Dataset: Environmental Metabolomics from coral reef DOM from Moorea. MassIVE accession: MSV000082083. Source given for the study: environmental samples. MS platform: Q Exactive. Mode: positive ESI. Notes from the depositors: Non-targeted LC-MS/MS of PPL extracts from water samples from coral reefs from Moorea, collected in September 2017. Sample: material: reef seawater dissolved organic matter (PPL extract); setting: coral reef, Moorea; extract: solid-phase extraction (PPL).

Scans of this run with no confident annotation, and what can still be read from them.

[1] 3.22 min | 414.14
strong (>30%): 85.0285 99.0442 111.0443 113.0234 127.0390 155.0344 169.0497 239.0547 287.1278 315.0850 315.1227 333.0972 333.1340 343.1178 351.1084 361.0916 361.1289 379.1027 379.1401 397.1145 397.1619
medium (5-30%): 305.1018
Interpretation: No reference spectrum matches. No confident formula. Low-mass fragments fit 169.0497 C8H9O4+, 155.0344 C7H7O4+, 127.0390 C6H7O3+, 113.0234 C5H5O3+, 111.0443 C6H7O2+, 99.0442 C5H7O2+, 85.0285 C4H5O2+.

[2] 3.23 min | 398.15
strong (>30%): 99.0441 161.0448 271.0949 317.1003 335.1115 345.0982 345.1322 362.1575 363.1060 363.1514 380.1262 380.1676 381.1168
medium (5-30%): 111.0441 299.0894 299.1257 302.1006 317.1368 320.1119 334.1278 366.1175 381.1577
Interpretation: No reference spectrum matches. No confident formula. Low-mass fragments fit 161.0448 C6H9O5+, 111.0441 C6H7O2+, 99.0441 C5H7O2+.

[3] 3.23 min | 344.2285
strong (>30%): 89.0599 133.0861 327.2016
medium (5-30%): 177.1124
weak (<5%): 87.0442 221.1388 239.1491 283.1752
Interpretation: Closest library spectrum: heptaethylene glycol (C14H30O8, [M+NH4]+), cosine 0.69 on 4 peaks; too weak to name it. No confident formula. Low-mass fragments fit 133.0861 C6H13O3+, 89.0599 C4H9O2+. Commonly read as 133.0861 (polyethylene glycol unit), 89.0599 (polyethylene glycol unit), though other structures fit.

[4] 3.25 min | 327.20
strong (>30%): 89.0599 133.0861 327.2005
medium (5-30%): 177.1127 309.1448 310.1279
weak (<5%): 87.0444 107.0704 124.0758 147.0806 189.0915 203.1068 217.0866 219.1003 263.0891 264.1244 282.1344 283.1772 291.1274 292.1215 295.1295 309.1033
Interpretation: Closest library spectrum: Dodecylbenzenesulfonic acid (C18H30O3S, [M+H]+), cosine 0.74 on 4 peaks; too weak to name it. No confident formula. Low-mass fragments fit 133.0861 C6H13O3+, 89.0599 C4H9O2+. Commonly read as 133.0861 (polyethylene glycol unit), 89.0599 (polyethylene glycol unit), though other structures fit.

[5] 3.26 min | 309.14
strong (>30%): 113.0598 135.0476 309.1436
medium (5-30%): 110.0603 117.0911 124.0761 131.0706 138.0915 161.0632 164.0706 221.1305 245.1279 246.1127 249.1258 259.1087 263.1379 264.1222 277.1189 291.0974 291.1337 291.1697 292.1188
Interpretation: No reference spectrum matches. No confident formula. Low-mass fragments fit 138.0915 C8H12NO+, 124.0761 C7H10NO+, 110.0603 C6H8NO+.

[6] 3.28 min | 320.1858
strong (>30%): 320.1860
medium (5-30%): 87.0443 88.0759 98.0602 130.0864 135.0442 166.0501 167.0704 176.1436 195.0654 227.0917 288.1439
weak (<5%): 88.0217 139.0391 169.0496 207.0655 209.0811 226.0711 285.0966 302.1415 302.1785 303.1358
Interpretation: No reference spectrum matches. No confident formula. Low-mass fragments fit 139.0391 C7H7O3+, 130.0864 C6H12NO2+, 98.0602 C5H8NO+, 88.0759 C4H10NO+, 87.0443 C4H7O2+.

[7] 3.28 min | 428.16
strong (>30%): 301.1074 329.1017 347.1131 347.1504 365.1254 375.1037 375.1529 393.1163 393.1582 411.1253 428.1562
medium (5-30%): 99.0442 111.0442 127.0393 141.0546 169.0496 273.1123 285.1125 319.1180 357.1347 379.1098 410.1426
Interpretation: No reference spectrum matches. No confident formula. Low-mass fragments fit 141.0546 C7H9O3+, 127.0393 C6H7O3+, 111.0442 C6H7O2+, 99.0442 C5H7O2+.

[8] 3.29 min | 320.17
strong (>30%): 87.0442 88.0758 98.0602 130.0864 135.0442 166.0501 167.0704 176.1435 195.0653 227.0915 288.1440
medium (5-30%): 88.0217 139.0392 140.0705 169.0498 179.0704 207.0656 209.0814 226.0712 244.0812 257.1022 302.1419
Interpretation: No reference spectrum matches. No confident formula. Low-mass fragments fit 140.0705 C7H10NO2+, 130.0864 C6H12NO2+, 98.0602 C5H8NO+, 88.0758 C4H10NO+, 87.0442 C4H7O2+.
